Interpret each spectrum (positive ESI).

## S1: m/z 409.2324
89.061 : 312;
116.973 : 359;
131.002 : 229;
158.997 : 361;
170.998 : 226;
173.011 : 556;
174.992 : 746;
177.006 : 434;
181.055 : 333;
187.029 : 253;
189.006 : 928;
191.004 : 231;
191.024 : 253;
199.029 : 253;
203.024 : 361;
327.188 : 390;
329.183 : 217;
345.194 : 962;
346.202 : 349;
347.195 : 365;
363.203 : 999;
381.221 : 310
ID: Likely calcium adduct ion: CaC18H38N2O4Na+. Eluted at 8.6 min.

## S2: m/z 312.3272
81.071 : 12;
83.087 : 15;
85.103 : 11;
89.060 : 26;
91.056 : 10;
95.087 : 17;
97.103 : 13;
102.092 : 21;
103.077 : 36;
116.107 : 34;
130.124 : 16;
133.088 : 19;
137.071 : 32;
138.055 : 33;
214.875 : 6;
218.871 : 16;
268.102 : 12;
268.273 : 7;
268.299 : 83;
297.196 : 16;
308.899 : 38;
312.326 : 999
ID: Ion C20H42NO+, likely [M+H]+ of C20H41NO; structure open. Eluted at 8.9 min.

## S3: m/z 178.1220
88.023 : 25;
91.056 : 148 = C7H7+ loss of C4H9NO;
95.061 : 55;
97.076 : 44;
110.071 : 46;
116.972 : 94;
119.049 : 484 = C8H7O+ loss of C3H9N;
120.055 : 42;
121.066 : 24 = C8H9O+ loss of C3H7N;
132.104 : 22;
132.960 : 25;
136.087 : 53;
137.082 : 193;
137.109 : 20;
138.104 : 29;
139.100 : 25;
139.990 : 36;
141.961 : 25;
155.974 : 141;
161.072 : 17;
178.122 : 999 = C11H16NO+ (precursor)
ID: Ion C11H16NO+, likely [M]+ of C11H16NO; structure open. This scan alone may not settle the call. Eluted at 8.6 min.
Ranked candidates for C11H16NO [M]+: 30% (2-formylphenyl)methyl-trimethylazanium, C[N+](C)(C)Cc1ccccc1C=O | 17% trimethyl(phenacyl)azanium, C[N+](C)(C)CC(=O)c1ccccc1 | 15% (3-formylphenyl)methyl-trimethylazanium, C[N+](C)(C)Cc1cccc(C=O)c1 | 4% (4-formylphenyl)methyl-trimethylazanium, C[N+](C)(C)Cc1ccc(C=O)cc1 | 34% none of these

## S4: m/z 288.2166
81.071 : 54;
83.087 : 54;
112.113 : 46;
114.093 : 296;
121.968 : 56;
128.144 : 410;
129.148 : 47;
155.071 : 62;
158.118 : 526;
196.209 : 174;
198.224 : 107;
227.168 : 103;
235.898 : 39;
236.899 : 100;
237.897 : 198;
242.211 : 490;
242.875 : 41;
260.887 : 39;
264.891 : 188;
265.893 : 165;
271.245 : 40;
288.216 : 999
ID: Neutral losses: CH2O2 to 242.211. Ranked ion formulas (unconfirmed): C15H30NO4+, score 0.76. The first would be C15H29NO4 as [M+H]+. If C15H30NO4+: peaks explained: 242.211 C14H28NO2+, 198.224 C13H28N+, 196.209 C13H26N+, 158.118 C8H16NO2+, 155.071 C8H11O3+, 128.144 C8H18N+, 114.093 C6H12NO+, 112.113 C7H14N+, 83.087 C6H11+, 81.071 C6H9+. Eluted at 8.8 min.

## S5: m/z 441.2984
83.087 : 60 = C6H11+;
85.102 : 43 = C6H13+;
89.061 : 83;
95.018 : 52;
95.087 : 74 = C7H11+;
103.077 : 189 = C5H11O2+;
109.102 : 54 = C8H13+;
121.066 : 48 = C8H9O+;
131.903 : 38;
133.087 : 40;
177.113 : 34;
184.891 : 154;
200.240 : 56;
233.200 : 38;
315.160 : 43 = C17H24NaO4+;
376.689 : 43;
441.297 : 999 = C26H42NaO4+ (precursor)
ID: Best ion formula, uncertain: C26H42NaO4+. This ion alone may not settle the call. Eluted at 8.9 min.

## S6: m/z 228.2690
116.144 : 246 = C7H18N+;
117.147 : 19;
228.268 : 999 = C15H34N+ (precursor)
ID: Composition C15H34N+; not identified further. Likely class: Organonitrogen compounds. Eluted at 8.8 min.

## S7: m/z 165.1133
81.045 : 75 = C4H5N2+ loss of C4H8N2;
83.061 : 273 = C4H7N2+ loss of C4H6N2;
84.961 : 72;
97.076 : 132 = C5H9N2+ loss of C3H4N2;
107.061 : 239 = C6H7N2+ loss of C2H6N2;
109.076 : 230 = C6H9N2+ loss of C2H4N2;
111.093 : 152 = C6H11N2+ loss of C2H2N2;
115.964 : 788;
116.972 : 326;
122.071 : 212 = C6H8N3+ loss of C2H5N;
123.067 : 80 = C5H7N4+ loss of C3H6;
123.092 : 128 = C7H11N2+ loss of CH2N2;
124.087 : 770 = C6H10N3+ loss of C2H3N;
125.073 : 95;
125.082 : 614 = C5H9N4+ loss of C3H4;
133.975 : 302;
142.967 : 999;
143.969 : 89;
148.087 : 323 = C8H10N3+ loss of NH3;
149.073 : 119;
150.104 : 154;
165.113 : 499 = C8H13N4+ (precursor)
ID: Best ion formula, uncertain: C8H13N4+. Eluted at 8.8 min.

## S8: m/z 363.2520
87.045 : 61 = C4H7O2+;
149.023 : 999 = C8H5O3+;
150.029 : 82;
155.072 : 35;
173.083 : 32;
200.240 : 128;
217.109 : 65;
301.152 : 71;
317.287 : 30;
319.161 : 75;
340.170 : 98;
363.256 : 87 = C22H35O4+ (precursor)
ID: [M+H]+ of C22H34O4; a weak lead is Diheptyl phthalate, CCCCCCCOC(=O)c1ccccc1C(=O)OCCCCCCC or something close to it. Eluted at 8.6 min.
Ranked candidates for C22H34O4 [M+H]+: 14% Diheptyl phthalate, CCCCCCCOC(=O)c1ccccc1C(=O)OCCCCCCC | 5% Diisoheptyl phthalate, CC(C)CCCCOC(=O)c1ccccc1C(=O)OCCCCC(C)C | 4% 2-O-nonyl 1-O-pentyl benzene-1,2-dicarboxylate, CCCCCCCCCOC(=O)c1ccccc1C(=O)OCCCCC | 3% 2-tetradecoxycarbonylbenzoic acid, CCCCCCCCCCCCCCOC(=O)c1ccccc1C(=O)O | 74% none of these

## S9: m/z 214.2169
81.071 : 12 = C6H9+;
83.087 : 19 = C6H11+;
85.077 : 12;
85.102 : 15 = C6H13+;
87.045 : 45;
99.082 : 221 = C6H11O+;
100.113 : 23 = C6H14N+;
111.045 : 41;
113.965 : 13;
116.055 : 12;
116.144 : 253 = C7H18N+ loss of C6H10O;
125.061 : 19;
128.143 : 89 = C8H18N+ loss of C5H10O;
129.055 : 26;
130.123 : 153 = C7H16NO+ loss of C6H12;
146.073 : 13;
155.072 : 76;
157.027 : 19;
173.084 : 13;
175.098 : 14;
198.224 : 46;
214.217 : 999 = C13H28NO+ (precursor)
ID: Ion C13H28NO+, likely [M+H]+ of C13H27NO; structure open. This scan alone may not settle the call. Eluted at 8.6 min.

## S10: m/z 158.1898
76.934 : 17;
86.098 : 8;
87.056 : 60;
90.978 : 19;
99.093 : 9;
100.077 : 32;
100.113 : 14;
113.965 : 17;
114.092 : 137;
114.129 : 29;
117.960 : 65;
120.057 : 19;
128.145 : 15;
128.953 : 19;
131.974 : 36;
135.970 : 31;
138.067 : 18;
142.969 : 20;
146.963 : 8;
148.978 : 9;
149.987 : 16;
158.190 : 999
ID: Fragments with one fitting formula: 128.145 C8H18N+, 100.113 C6H14N+, 86.098 C5H12N+. Eluted at 8.7 min.

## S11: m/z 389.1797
83.050 : 51 = C5H7O+;
111.044 : 106 = C6H7O2+;
127.075 : 34;
129.055 : 41 = C6H9O3+;
149.023 : 999 = C8H5O3+;
155.070 : 665 = C8H11O3+;
156.074 : 57;
167.034 : 111 = C8H7O4+;
173.081 : 224 = C8H13O4+;
217.107 : 112 = C10H17O5+;
261.133 : 32;
345.128 : 96;
389.180 : 274 = C18H29O9+ (precursor)
ID: Tentatively 1,4,7,14,17-pentaoxacyclotricosane-8,13,18,23-tetrone, O=C1CCCCC(=O)OCCOC(=O)CCCCC(=O)OCCOCCO1 (C18H28O9, [M+H]+). Eluted at 8.7 min.
Ranked candidates for C18H28O9 [M+H]+: 64% 1,4,7,14,17-pentaoxacyclotricosane-8,13,18,23-tetrone, O=C1CCCCC(=O)OCCOC(=O)CCCCC(=O)OCCOCCO1 | 36% none of these

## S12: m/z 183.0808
95.050 : 46 = C6H7O+ loss of C5H5Na;
105.034 : 999 = C7H5O+ loss of C4H7Na;
106.037 : 85;
113.964 : 205;
114.956 : 52;
115.964 : 35;
116.972 : 83;
117.980 : 136;
131.974 : 118;
132.967 : 36;
141.959 : 32;
155.975 : 51;
159.969 : 49;
161.969 : 42;
183.080 : 203 = C11H12NaO+ (precursor)
ID: Best ion formula, uncertain: C11H12NaO+. This ion alone may not settle the call. Eluted at 8.7 min.

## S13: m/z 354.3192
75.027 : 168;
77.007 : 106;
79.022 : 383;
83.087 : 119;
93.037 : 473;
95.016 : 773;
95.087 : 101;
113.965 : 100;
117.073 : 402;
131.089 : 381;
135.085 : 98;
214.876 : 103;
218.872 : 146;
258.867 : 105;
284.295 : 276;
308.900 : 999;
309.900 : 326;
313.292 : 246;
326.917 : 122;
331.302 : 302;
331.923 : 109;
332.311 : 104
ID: Fragments with one fitting formula: 95.087 C7H11+, 83.087 C6H11+. Eluted at 8.8 min.

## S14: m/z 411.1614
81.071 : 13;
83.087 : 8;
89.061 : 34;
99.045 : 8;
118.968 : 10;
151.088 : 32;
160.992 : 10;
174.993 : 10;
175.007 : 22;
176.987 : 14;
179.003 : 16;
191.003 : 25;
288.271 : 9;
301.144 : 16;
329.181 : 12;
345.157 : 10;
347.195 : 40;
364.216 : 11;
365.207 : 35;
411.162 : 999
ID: Best ion formula, uncertain: C18H28NaO9+. This ion alone may not settle the call. Eluted at 8.7 min.

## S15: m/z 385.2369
81.071 : 128 = C6H9+;
83.087 : 130 = C6H11+;
89.061 : 808;
95.087 : 113 = C7H11+;
97.102 : 132 = C7H13+;
97.122 : 101;
103.076 : 999 = C5H11O2+;
111.117 : 169 = C8H15+;
115.965 : 216;
117.981 : 148;
123.093 : 200;
133.087 : 536;
147.103 : 204 = C7H15O3+;
151.089 : 897;
161.971 : 149;
163.967 : 158;
221.847 : 108;
310.815 : 128;
315.360 : 127;
327.150 : 159;
332.719 : 116;
353.846 : 107
ID: Ion C22H34NaO4+, likely [M+Na]+ of C22H34O4; structure open. This scan alone may not settle the call. Eluted at 8.6 min.
Ranked candidates for C22H34O4 [M+Na]+: 9% Diheptyl phthalate, CCCCCCCOC(=O)c1ccccc1C(=O)OCCCCCCC | 6% diheptyl benzene-1,4-dicarboxylate, CCCCCCCOC(=O)c1ccc(C(=O)OCCCCCCC)cc1 | 4% Diisoheptyl phthalate, CC(C)CCCCOC(=O)c1ccccc1C(=O)OCCCCC(C)C | 81% none of these

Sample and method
Instrument: Q Exactive
Preparation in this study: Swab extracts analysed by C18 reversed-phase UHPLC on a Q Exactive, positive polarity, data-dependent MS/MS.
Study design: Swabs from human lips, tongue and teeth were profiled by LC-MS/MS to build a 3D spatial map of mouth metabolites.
Method: C18 RP-UHPLC, Q Exactive, positive mode
Run type: standard
Dataset: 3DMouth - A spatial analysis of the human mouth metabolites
